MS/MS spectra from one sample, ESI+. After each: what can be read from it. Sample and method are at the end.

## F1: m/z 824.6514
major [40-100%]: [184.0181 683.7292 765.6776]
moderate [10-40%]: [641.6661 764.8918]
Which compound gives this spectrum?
Tentative composition C48H91NO7P+. Observed at 3645 s.

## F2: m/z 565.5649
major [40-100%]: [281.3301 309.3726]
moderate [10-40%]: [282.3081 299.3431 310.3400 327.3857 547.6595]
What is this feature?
Composition C36H73N2O2+; not identified further. This scan alone may not settle the call. Much of the strong signal is not assigned to this ion. Observed at 3628 s.

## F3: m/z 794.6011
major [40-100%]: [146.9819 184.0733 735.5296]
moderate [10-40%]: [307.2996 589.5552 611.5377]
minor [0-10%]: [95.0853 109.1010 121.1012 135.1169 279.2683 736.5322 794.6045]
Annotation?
A weak lead: PC O-36:2, C44H86NO7P, [M+Na]+. Observed at 3648 s.

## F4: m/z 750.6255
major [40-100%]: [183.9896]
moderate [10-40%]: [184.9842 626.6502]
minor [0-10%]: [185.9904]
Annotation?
Tentative composition C42H87NO7P+. The selected precursor is its M+2 isotope peak. Observed at 3658 s.

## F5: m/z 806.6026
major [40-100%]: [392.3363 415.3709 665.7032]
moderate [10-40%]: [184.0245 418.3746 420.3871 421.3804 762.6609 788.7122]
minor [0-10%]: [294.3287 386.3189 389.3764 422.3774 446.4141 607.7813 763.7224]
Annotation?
Tentative composition C47H85NO7P+. Observed at 3651 s.

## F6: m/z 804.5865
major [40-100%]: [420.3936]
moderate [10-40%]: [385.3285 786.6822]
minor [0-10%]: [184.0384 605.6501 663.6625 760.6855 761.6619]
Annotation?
Composition C47H83NO7P+; not identified further. This scan alone may not settle the call. Observed at 3642 s.

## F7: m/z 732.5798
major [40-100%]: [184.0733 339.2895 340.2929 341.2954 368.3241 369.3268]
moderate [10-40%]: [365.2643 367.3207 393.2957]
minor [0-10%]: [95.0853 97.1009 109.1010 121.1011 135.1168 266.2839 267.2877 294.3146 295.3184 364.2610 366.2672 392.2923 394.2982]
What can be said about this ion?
Low-mass fragments fit 135.1168 C10H15+, 121.1011 C9H13+, 109.1010 C8H13+, 97.1009 C7H13+, 95.0853 C7H11+. Observed at 3632 s.

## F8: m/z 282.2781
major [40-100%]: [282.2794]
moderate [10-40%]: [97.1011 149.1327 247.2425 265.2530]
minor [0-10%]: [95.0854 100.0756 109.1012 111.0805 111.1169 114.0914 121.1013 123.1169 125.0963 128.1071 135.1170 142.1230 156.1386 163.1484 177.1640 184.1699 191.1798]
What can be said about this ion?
A weak lead: FA 18:1 amide, C18H35NO, [M+H]+. Observed at 3616 s.

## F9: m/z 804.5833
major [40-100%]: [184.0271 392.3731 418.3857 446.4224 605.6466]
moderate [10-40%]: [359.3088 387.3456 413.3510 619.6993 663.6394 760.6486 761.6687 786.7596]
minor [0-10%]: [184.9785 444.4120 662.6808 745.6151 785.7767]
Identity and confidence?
Composition C47H83NO7P+; not identified further. This scan alone may not settle the call. Observed at 3582 s.

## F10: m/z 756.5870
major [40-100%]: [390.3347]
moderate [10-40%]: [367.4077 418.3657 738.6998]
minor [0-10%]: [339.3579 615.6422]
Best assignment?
Composition C43H83NO7P+; not identified further. This scan alone may not settle the call. Observed at 3640 s.

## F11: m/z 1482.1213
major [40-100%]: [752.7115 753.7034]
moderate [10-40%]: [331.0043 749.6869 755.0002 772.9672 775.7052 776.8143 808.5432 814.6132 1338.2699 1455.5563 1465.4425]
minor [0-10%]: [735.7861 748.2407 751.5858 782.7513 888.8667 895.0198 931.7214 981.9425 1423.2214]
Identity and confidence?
Tentative composition C82H160N2NaO14P2+. This ion alone may not settle the call. Much of the strong signal is not assigned to this ion. Observed at 3654 s.

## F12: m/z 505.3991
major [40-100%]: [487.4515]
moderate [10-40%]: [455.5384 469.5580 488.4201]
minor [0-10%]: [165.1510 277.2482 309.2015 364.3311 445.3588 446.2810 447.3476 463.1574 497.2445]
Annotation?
Tentative composition C30H53N2O4+. This scan alone may not settle the call. Observed at 3598 s.

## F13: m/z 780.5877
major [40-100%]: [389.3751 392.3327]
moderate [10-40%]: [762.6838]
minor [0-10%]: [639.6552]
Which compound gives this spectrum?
Tentative composition C45H83NO7P+. Observed at 3630 s.

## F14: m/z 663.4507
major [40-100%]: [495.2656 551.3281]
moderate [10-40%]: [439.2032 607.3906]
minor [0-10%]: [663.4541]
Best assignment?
[M+H]+ of C42H63O4P; probably Tris(2,4-di-tert-butylphenyl)phosphate, CC(C)(C)c1ccc(OP(=O)(Oc2ccc(C(C)(C)C)cc2C(C)(C)C)Oc2ccc(C(C)(C)C)cc2C(C)(C)C)c(C(C)(C)C)c1 or a near isomer. Likely class: Organic phosphoric acids and derivatives. Observed at 3647 s.
Candidates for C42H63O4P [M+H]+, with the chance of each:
- 0.40 Tris(2,4-di-tert-butylphenyl)phosphate, CC(C)(C)c1ccc(OP(=O)(Oc2ccc(C(C)(C)C)cc2C(C)(C)C)Oc2ccc(C(C)(C)C)cc2C(C)(C)C)c(C(C)(C)C)c1
- 0.04 tris(3,5-ditert-butylphenyl) phosphate, CC(C)(C)c1cc(OP(=O)(Oc2cc(C(C)(C)C)cc(C(C)(C)C)c2)Oc2cc(C(C)(C)C)cc(C(C)(C)C)c2)cc(C(C)(C)C)c1
- 0.56 not listed

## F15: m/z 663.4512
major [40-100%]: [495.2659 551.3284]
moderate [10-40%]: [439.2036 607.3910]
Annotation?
[M+H]+ of C42H63O4P; probably Tris(2,4-di-tert-butylphenyl)phosphate, CC(C)(C)c1ccc(OP(=O)(Oc2ccc(C(C)(C)C)cc2C(C)(C)C)Oc2ccc(C(C)(C)C)cc2C(C)(C)C)c(C(C)(C)C)c1 or a near isomer. Likely class: Organic phosphoric acids and derivatives. Observed at 3585 s.
Candidates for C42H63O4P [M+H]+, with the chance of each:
- 0.40 Tris(2,4-di-tert-butylphenyl)phosphate, CC(C)(C)c1ccc(OP(=O)(Oc2ccc(C(C)(C)C)cc2C(C)(C)C)Oc2ccc(C(C)(C)C)cc2C(C)(C)C)c(C(C)(C)C)c1
- 0.04 tris(3,5-ditert-butylphenyl) phosphate, CC(C)(C)c1cc(OP(=O)(Oc2cc(C(C)(C)C)cc(C(C)(C)C)c2)Oc2cc(C(C)(C)C)cc(C(C)(C)C)c2)cc(C(C)(C)C)c1
- 0.56 not listed

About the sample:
Organism or sample type: Homo sapiens
Mass spectrometer: LTQ Orbitrap Velos
Material: Calu-3 2B4 cells
Time: 0 hours
Treatment: MERS-CoV expressing RFP infection
Method: lipidomics, positive mode
Title: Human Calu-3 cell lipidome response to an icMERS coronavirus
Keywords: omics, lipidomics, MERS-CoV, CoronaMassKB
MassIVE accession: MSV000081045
